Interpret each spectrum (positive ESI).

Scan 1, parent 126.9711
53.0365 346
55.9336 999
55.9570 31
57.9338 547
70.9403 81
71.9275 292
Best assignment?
Likely inorganic or metal-containing ion. RT 0.6 min.

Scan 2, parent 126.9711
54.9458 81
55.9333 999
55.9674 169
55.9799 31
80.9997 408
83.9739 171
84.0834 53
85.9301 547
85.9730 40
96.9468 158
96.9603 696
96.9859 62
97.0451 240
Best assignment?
Likely iron adduct ion: FeC3H5NO+. RT 0.6 min.

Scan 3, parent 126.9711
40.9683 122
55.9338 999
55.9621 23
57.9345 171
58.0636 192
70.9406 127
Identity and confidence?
Best ion formula, uncertain: C3H5Cl2O+. This scan alone may not settle the call. Some main peaks are unassigned, so the spectrum may be mixed. RT 0.6 min.

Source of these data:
Sample origin: Aspergillus section Flavi
MS platform: Agilent Quadrupole Time-of-Flight LC/MS
Study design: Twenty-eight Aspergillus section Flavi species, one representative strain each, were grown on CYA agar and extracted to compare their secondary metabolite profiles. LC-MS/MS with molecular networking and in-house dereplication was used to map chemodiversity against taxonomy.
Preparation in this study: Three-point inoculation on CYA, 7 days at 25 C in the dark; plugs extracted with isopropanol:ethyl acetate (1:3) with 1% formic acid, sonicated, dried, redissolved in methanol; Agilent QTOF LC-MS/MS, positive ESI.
Medium: Czapek yeast agar (CYA)
Extract: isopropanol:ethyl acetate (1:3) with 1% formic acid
Material: agar culture plugs
Time: 7 days
Title: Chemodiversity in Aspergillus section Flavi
